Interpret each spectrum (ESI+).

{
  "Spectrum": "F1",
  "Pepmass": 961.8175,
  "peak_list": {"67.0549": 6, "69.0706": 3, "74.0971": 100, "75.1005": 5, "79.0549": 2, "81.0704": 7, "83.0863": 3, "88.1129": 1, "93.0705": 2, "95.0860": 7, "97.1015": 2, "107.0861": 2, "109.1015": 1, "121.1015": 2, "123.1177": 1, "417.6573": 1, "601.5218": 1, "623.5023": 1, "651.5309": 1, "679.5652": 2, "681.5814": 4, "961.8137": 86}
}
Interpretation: Small ions: 95.0860 C7H11+, 81.0704 C6H9+, 74.0971 C4H12N+, 67.0549 C5H7+. The spectrum may be mixed. Elutes at 1000 s. Collision energy 40.

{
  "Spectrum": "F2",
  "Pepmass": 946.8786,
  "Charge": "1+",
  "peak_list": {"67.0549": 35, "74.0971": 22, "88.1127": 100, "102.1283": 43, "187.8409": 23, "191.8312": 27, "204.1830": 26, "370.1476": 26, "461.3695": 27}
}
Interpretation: Best ion formula, uncertain: C60H116NO6+. Estimated probability 0.76. Elutes at 1001 s. Collision energy 40.
Peak formulas, by exact mass: m/z 67.0549 C5H7+

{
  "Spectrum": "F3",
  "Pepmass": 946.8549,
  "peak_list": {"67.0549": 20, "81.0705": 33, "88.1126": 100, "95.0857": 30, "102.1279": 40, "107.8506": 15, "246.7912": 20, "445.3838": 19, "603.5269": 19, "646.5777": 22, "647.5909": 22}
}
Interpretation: Small ions: 102.1279 C6H16N+, 95.0857 C7H11+, 88.1126 C5H14N+, 81.0705 C6H9+, 67.0549 C5H7+. The spectrum may be mixed. Elutes at 1001 s. Collision energy 40.

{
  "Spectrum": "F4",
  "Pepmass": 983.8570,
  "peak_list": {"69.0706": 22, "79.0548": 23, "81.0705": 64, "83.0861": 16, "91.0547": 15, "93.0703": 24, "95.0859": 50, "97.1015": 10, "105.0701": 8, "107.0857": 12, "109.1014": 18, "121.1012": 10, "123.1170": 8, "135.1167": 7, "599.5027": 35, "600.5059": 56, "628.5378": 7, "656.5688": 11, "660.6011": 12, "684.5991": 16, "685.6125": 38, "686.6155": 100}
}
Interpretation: Small ions: 135.1167 C10H15+, 123.1170 C9H15+, 121.1012 C9H13+, 109.1014 C8H13+, 107.0857 C8H11+, 105.0701 C8H9+, 97.1015 C7H13+, 95.0859 C7H11+, 93.0703 C7H9+, 91.0547 C7H7+, 83.0861 C6H11+, 81.0705 C6H9+, 79.0548 C6H7+, 69.0706 C5H9+. The spectrum may be mixed. Elutes at 1001 s. Collision energy 40.

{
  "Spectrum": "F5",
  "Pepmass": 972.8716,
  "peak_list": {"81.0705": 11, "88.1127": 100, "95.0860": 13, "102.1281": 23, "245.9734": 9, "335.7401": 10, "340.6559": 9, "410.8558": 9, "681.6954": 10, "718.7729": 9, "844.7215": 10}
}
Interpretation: Small ions: 102.1281 C6H16N+, 95.0860 C7H11+, 88.1127 C5H14N+, 81.0705 C6H9+. The spectrum may be mixed. Elutes at 1001 s. Collision energy 40.

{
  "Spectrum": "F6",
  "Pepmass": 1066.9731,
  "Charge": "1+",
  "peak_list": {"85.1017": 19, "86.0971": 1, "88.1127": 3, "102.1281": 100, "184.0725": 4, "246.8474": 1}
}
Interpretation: Small ions: 102.1281 C6H16N+, 85.1017 C6H13+. Elutes at 1001 s. Collision energy 40.

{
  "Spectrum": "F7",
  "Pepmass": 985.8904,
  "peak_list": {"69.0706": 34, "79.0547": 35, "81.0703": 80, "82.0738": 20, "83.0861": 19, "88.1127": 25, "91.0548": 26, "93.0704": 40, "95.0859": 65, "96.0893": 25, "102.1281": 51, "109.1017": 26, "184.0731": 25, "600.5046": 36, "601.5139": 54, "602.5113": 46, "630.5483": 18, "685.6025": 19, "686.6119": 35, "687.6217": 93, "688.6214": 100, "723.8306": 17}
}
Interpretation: Best ion formula, uncertain: C62H117N2O6+. Another ion of the same compound would help confirm this. Estimated probability 0.73. Elutes at 1001 s. Collision energy 40.
Peak formulas, by exact mass: m/z 69.0706 C5H9+; m/z 79.0547 C6H7+; m/z 81.0703 C6H9+; m/z 83.0861 C6H11+; m/z 88.1127 C5H14N+; m/z 91.0548 C7H7+; m/z 93.0704 C7H9+; m/z 95.0859 C7H11+; m/z 102.1281 C6H16N+; m/z 109.1017 C8H13+; m/z 601.5139 C34H69N2O6+; m/z 630.5483 C40H72NO4+; m/z 685.6025 C44H79NO4+•; m/z 686.6119 C44H80NO4+; m/z 687.6217 C44H81NO4+•

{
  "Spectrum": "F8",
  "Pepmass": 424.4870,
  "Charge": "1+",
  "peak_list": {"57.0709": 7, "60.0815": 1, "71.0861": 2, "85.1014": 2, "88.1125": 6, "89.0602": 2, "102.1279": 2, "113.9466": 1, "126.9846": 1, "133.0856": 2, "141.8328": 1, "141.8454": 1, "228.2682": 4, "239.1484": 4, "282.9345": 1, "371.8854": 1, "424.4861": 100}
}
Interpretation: Best ion formula, uncertain: C29H62N+. The call may need more than this one scan. Estimated probability 0.59. Elutes at 1001 s. Collision energy 40.
Peak formulas, by exact mass: m/z 57.0709 C4H9+; m/z 60.0815 C3H10N+; m/z 71.0861 C5H11+; m/z 85.1014 C6H13+; m/z 88.1125 C5H14N+; m/z 102.1279 C6H16N+; m/z 228.2682 C15H34N+; m/z 424.4861 C29H62N+ precursor
Structure candidates, most likely first: N-methyl-N-tetradecyltetradecan-1-amine, CCCCCCCCCCCCCCN(C)CCCCCCCCCCCCCC as [M+H]+ 0.08; butyl-didodecyl-methylazanium, CCCCCCCCCCCC[N+](C)(CCCC)CCCCCCCCCCCC as [M]+ 0.03; not listed 0.89

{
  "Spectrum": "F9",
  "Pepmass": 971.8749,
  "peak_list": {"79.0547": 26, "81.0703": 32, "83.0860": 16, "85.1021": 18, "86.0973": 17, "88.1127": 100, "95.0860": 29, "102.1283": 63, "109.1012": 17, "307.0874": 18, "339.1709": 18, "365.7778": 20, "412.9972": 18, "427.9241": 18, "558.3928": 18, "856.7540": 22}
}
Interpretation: Small ions: 109.1012 C8H13+, 102.1283 C6H16N+, 95.0860 C7H11+, 88.1127 C5H14N+, 86.0973 C5H12N+, 85.1021 C6H13+, 83.0860 C6H11+, 81.0703 C6H9+, 79.0547 C6H7+. Elutes at 1001 s. Collision energy 40.

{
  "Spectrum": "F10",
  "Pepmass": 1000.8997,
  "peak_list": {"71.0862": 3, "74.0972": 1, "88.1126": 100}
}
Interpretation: Best ion formula, uncertain: C64H120NO6+. What was isolated is the M+2 isotope of that ion. Estimated probability 0.53. The spectrum may be mixed. Elutes at 1002 s. Collision energy 40.

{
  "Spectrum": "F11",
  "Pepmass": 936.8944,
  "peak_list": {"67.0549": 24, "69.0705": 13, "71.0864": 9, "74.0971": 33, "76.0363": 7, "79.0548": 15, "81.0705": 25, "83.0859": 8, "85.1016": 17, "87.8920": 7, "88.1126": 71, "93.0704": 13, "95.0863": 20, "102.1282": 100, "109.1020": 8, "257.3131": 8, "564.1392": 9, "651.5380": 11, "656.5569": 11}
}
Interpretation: Best ion formula, uncertain: C59H118NO6+. Estimated probability 0.52. The spectrum may be mixed. Elutes at 1002 s. Collision energy 40.
Peak formulas, by exact mass: m/z 67.0549 C5H7+; m/z 69.0705 C5H9+; m/z 71.0864 C5H11+; m/z 79.0548 C6H7+; m/z 81.0705 C6H9+; m/z 83.0859 C6H11+; m/z 85.1016 C6H13+; m/z 93.0704 C7H9+; m/z 95.0863 C7H11+; m/z 109.1020 C8H13+

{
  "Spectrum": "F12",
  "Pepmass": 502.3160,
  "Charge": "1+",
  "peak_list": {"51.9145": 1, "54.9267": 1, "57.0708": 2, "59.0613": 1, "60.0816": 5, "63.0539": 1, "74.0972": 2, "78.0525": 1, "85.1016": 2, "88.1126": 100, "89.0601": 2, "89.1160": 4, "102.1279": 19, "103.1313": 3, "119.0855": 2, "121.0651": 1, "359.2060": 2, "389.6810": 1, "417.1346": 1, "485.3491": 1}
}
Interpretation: Best ion formula, uncertain: C29H44NO6+. The call may need more than this one scan. Estimated probability 0.73. The spectrum may be mixed. Elutes at 1002 s. Collision energy 40.

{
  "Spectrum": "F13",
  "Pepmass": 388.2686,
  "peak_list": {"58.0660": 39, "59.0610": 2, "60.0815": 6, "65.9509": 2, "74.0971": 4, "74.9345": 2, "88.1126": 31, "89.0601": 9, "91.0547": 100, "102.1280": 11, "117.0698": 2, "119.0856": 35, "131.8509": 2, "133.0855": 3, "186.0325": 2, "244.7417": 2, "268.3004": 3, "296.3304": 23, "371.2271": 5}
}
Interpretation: Formula candidates: C20H38NO6+ (77% of fragment height); C21H42NOS2+ (74% of fragment height). Under C20H38NO6+: assigned ions: 119.0856 C9H11+, 102.1280 C6H16N+, 91.0547 C7H7+, 89.0601 C4H9O2+, 88.1126 C5H14N+, 74.0971 C4H12N+, 60.0815 C3H10N+, 58.0660 C3H8N+. The spectrum may be mixed. Elutes at 1002 s. Collision energy 40.

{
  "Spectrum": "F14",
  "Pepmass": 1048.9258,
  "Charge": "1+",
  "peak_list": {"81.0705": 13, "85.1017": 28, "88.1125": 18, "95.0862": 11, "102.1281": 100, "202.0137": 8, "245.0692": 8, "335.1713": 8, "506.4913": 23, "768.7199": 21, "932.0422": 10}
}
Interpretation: Best ion formula, uncertain: C68H122NO6+. This scan alone may not settle the call. Estimated probability 0.70. Elutes at 1003 s. Collision energy 40.
Peak formulas, by exact mass: m/z 81.0705 C6H9+; m/z 85.1017 C6H13+; m/z 95.0862 C7H11+

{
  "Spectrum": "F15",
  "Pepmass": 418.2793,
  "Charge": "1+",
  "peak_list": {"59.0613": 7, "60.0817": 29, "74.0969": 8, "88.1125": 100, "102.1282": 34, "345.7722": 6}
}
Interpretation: Best ion formula, uncertain: C21H40NO7+. Estimated probability 0.52. Elutes at 1004 s. Collision energy 40.
Peak formulas, by exact mass: m/z 60.0817 C3H10N+; m/z 74.0969 C4H12N+; m/z 88.1125 C5H14N+; m/z 102.1282 C6H16N+

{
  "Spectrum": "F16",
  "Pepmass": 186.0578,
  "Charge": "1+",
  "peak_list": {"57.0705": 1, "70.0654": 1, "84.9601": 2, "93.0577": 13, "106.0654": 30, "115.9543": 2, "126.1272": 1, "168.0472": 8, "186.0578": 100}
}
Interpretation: C8H12NO2S+; most likely C8H11NO2S as [M+H]+. No structure assigned. This scan alone may not settle the call. Estimated probability 0.75. Elutes at 1004 s. Collision energy 40.
Peak formulas, by exact mass: m/z 57.0705 C4H9+; m/z 93.0577 C6H7N+•; m/z 106.0654 C7H8N+ (CH4O2S lost); m/z 186.0578 C8H12NO2S+ precursor

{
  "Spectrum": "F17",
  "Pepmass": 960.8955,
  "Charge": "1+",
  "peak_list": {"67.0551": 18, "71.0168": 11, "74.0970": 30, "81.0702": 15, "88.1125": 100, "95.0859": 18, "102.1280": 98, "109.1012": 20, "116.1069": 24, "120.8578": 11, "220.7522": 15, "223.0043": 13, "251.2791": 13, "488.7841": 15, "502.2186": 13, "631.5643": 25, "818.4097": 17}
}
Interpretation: Best ion formula, uncertain: C61H118NO6+. Estimated probability 0.53. Elutes at 1005 s. Collision energy 40.
Peak formulas, by exact mass: m/z 67.0551 C5H7+; m/z 81.0702 C6H9+; m/z 95.0859 C7H11+; m/z 109.1012 C8H13+; m/z 631.5643 C41H75O4+

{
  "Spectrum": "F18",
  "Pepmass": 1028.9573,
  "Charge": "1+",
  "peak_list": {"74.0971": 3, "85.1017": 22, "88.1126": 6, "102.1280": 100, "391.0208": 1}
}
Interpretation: Small ions: 102.1280 C6H16N+, 88.1126 C5H14N+, 85.1017 C6H13+. Elutes at 1005 s. Collision energy 40.

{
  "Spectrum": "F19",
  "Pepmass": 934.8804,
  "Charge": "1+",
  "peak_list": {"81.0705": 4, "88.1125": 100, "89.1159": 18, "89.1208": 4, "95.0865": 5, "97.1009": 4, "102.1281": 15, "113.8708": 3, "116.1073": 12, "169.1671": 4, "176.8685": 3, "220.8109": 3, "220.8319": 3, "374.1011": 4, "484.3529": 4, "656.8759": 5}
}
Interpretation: Best ion formula, uncertain: C59H116NO6+. Estimated probability 0.61. Elutes at 1005 s. Collision energy 40.
Peak formulas, by exact mass: m/z 95.0865 C7H11+; m/z 97.1009 C7H13+

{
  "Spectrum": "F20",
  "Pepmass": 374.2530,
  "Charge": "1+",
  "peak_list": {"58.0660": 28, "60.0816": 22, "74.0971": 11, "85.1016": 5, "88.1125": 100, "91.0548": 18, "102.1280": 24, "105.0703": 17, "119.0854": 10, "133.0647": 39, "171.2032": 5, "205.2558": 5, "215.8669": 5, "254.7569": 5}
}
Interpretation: Best ion formula, uncertain: C19H36NO6+. Estimated probability 0.73. The spectrum may be mixed. Elutes at 1006 s. Collision energy 40.
Peak formulas, by exact mass: m/z 58.0660 C3H8N+; m/z 60.0816 C3H10N+; m/z 74.0971 C4H12N+; m/z 85.1016 C6H13+; m/z 88.1125 C5H14N+; m/z 91.0548 C7H7+; m/z 102.1280 C6H16N+; m/z 105.0703 C8H9+; m/z 119.0854 C9H11+; m/z 133.0647 C9H9O+

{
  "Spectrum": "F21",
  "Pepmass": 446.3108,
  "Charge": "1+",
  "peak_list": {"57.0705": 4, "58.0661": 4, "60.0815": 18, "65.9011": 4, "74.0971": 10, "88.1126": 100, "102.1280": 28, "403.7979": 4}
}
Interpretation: Formula candidates: C23H44NO7+ (87% of fragment height). Under C23H44NO7+: fragments: 102.1280 C6H16N+, 88.1126 C5H14N+, 74.0971 C4H12N+, 60.0815 C3H10N+, 57.0705 C4H9+. Elutes at 1006 s. Collision energy 40.

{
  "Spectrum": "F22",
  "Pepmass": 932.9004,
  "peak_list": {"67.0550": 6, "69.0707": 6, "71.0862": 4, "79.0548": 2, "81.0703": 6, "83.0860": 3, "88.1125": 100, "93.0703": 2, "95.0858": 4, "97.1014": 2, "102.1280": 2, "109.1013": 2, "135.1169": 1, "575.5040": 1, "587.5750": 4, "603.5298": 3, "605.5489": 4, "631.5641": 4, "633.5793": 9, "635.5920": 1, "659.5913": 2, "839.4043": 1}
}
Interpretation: Small ions: 88.1125 C5H14N+, 81.0703 C6H9+, 69.0707 C5H9+, 67.0550 C5H7+. Elutes at 1007 s. Collision energy 40.

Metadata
Source: Mus musculus
MS platform: Thermo Q Exactive Plus Orbitrap
Study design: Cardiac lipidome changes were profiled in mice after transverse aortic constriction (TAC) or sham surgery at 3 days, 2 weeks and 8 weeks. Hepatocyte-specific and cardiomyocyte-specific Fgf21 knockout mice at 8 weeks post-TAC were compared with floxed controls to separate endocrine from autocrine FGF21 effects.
Sample: material: heart; genotype: Fgf21 floxed control (wild type); time: 2 weeks post-surgery; method: positive ion mode, reversed phase C18; treatment: transverse aortic constriction
Project: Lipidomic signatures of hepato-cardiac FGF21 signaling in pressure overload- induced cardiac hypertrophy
